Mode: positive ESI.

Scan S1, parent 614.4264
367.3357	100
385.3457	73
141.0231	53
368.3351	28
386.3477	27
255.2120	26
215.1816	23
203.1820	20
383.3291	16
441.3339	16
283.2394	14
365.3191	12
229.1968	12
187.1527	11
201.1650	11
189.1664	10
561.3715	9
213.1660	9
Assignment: Best ion formula, uncertain: C33H60NO9+. A better scan would help confirm this. Some main peaks are unassigned, so the spectrum may be mixed. RT = 5.7 min

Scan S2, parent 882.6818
397.3091	100 C27H41O2+
379.2978	79 C27H39O+
455.3105	41 C29H43O4+
398.3119	29
415.3186	25 C27H43O3+
380.3021	25
361.2878	14 C27H37+
433.3297	13 C27H45O4+
450.3558	7 C27H48NO4+
416.3236	7
399.3165	5
434.3328	4
381.3055	3
362.2936	3
451.3615	3
125.1004	2
295.2408	2
417.3248	2
Assignment: Likely formula C27H44O4 ([2M+NH4]+, ion C54H92NO8+). Another ion of the same compound would help confirm this. RT = 6.0 min

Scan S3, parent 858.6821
385.3080	100 C26H41O2+
367.2977	80 C26H39O+
386.3114	28
368.3009	22
403.3185	20 C26H43O3+
438.3554	17 C26H48NO4+
349.2880	15 C26H37+
443.3121	8 C28H43O4+
421.3284	7 C26H45O4+
404.3219	5
439.3591	5
350.2906	5
387.3149	4
369.3045	3
113.1006	3
422.3316	2
841.6555	2
187.1497	2
Assignment: Likely formula C26H44O4 ([2M+NH4]+, ion C52H92NO8+). Likely class: Steroids and steroid derivatives. Another ion of the same compound would help confirm this. RT = 5.8 min

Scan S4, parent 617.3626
217.0312	100 C6H10NaO7+
199.0225	60
441.3355	52
617.3685	31 C33H54NaO9+ (precursor)
539.9963	29
443.3482	20
442.3343	18
615.3547	15
181.0117	11
141.0235	10
496.4633	10
200.0228	10
615.4289	9
539.9159	8
615.2521	8
213.1660	8
439.3633	8
475.9731	8
Assignment: Likely formula C33H54O9 ([M+Na]+, ion C33H54NaO9+). A better scan would help confirm this. RT = 6.4 min

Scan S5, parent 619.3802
443.3493	100 C27H48NaO3+
199.0235	86 C8H7O6+
619.3825	76 C33H56NaO9+ (precursor)
217.0345	44 C8H9O7+
540.0071	43
444.3516	32
461.3597	28
477.9893	18
558.0137	18
441.3318	13
475.9923	12
455.9851	10
393.9732	10
462.3594	9
163.0042	8
415.9702	8
165.0953	8
331.9531	7
Assignment: Best ion formula, uncertain: C33H56NaO9+. RT = 5.7 min

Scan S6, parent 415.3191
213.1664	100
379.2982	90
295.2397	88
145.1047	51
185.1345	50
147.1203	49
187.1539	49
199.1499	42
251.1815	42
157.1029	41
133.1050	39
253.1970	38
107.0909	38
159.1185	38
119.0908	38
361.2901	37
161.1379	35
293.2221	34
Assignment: Ion formula C27H43O3+; adduct and structure open. A better scan would help confirm this. Some main peaks are unassigned, so the spectrum may be mixed. RT = 6.0 min

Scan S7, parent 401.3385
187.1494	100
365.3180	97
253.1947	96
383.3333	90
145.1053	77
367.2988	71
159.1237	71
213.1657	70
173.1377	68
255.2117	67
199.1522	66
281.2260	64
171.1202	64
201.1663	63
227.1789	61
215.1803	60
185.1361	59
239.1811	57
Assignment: Ion formula C27H45O2+; adduct and structure open. Some main peaks are unassigned, so the spectrum may be mixed. RT = 5.9 min

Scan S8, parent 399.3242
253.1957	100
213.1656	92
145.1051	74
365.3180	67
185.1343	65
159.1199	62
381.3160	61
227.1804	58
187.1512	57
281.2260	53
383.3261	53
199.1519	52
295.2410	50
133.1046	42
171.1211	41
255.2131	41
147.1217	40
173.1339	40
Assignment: Ion formula C27H43O2+; adduct and structure open. A better scan would help confirm this. RT = 6.1 min

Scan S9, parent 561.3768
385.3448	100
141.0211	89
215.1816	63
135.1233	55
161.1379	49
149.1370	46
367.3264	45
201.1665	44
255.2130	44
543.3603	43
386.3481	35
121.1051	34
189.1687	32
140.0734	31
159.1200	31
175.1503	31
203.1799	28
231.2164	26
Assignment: Best ion formula, uncertain: C33H53O7+. A better scan would help confirm this. Some main peaks are unassigned, so the spectrum may be mixed. RT = 5.8 min

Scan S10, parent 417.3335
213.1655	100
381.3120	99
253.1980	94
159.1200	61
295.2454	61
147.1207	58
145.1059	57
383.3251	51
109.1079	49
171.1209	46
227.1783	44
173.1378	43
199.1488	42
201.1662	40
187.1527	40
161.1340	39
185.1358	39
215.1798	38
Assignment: Ion formula C27H45O3+; adduct and structure open. Some main peaks are unassigned, so the spectrum may be mixed. RT = 6.1 min

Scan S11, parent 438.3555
367.2972	100 C26H39O+
349.2880	45 C26H37+
368.3025	25
295.2415	20
213.1667	19
239.1804	18 C18H23+
385.3095	15 C26H41O2+
187.1500	13
227.1803	12 C17H23+
350.2908	12
241.1979	11
113.1011	10
201.1661	10
199.1512	9
185.1351	9
159.1206	9
257.1909	8
173.1364	8
Assignment: Likely formula C26H44O4 ([M+NH4]+, ion C26H48NO4+). RT = 5.8 min.
Ranked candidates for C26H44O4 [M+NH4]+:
  CCC(=O)CCC(C)C1CCC2C3C(O)CC4CC(O)CCC4(C)C3CC(O)C12C: 0.30
  something else: 0.70

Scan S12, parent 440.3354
369.2783	100 C25H37O2+
370.2789	24
213.1665	14
337.2491	12 C24H33O+
387.2859	12 C25H39O3+
159.1185	10
319.2396	10
199.1498	10
227.1829	9
227.1465	9
241.1988	7
145.1057	7
229.1555	6
209.1355	6
133.1027	6
261.1873	5
275.1986	5
115.0830	5
Assignment: Likely formula C25H42O5 ([M+NH4]+, ion C25H46NO5+). A better scan would help confirm this. RT = 5.6 min.
Ranked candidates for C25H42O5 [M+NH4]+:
  CC(CC(C)C1CCC2C3C(O)CC4CC(O)CCC4(C)C3CC(O)C12C)C(=O)O: 0.16
  7-Methyl-cholic acid, CC(CCC(=O)O)C1CCC2C3C(CC(O)C12C)C1(C)CCC(O)CC1CC3(C)O: 0.08
  Cholic Acid, Methyl Ester, COC(=O)CCC(C)C1CCC2C3C(O)CC4CC(O)CCC4(C)C3CC(O)C12C: 0.08
  CCC12C(O)CC3C(C(O)CC4CC(O)CCC43C)C1CCC2C(C)CCC(=O)O: 0.04
  something else: 0.64

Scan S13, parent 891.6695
457.3268	100
455.3107	31
458.3310	29
459.3393	14 C27H48NaO4+
399.3246	13
456.3141	11
381.3129	11
453.2957	10
383.3286	9
401.3376	6
400.3279	6
454.2996	5
382.3184	4
384.3318	3
365.3188	3
475.3366	2
417.3334	2
460.3455	2
Assignment: Best ion formula, uncertain: C54H92NaO8+. RT = 6.1 min

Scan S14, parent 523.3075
443.3473	100 C27H48NaO3+
444.3503	35
184.0786	30
425.3354	20 C27H46NaO2+
407.3245	14
426.3369	7
165.0890	6 C8H14NaO2+
441.3205	6
443.2336	5
142.9431	5
245.0325	5
100.0850	5
445.3609	5
444.2372	4
161.1305	4
254.1899	4
415.3069	4
520.2567	4
Assignment: Best ion formula, uncertain: C27H48NaO6S+. RT = 6.2 min

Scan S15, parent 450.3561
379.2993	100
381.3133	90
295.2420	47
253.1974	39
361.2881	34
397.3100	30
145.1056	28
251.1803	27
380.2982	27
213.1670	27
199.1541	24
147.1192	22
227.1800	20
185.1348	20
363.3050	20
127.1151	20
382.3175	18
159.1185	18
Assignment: Likely formula C27H44O4 ([M+NH4]+, ion C27H48NO4+). Some main peaks are unassigned, so the spectrum may be mixed. RT = 6.0 min

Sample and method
Source given for the study: animalia
MS platform: maXis
Preparation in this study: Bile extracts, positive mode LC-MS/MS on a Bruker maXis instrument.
Method: positive mode LC-MS/MS, maXis
Material: bile
Project: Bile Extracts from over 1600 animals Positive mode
Tags: Bile Acids, Animals, Bile Salts
MassIVE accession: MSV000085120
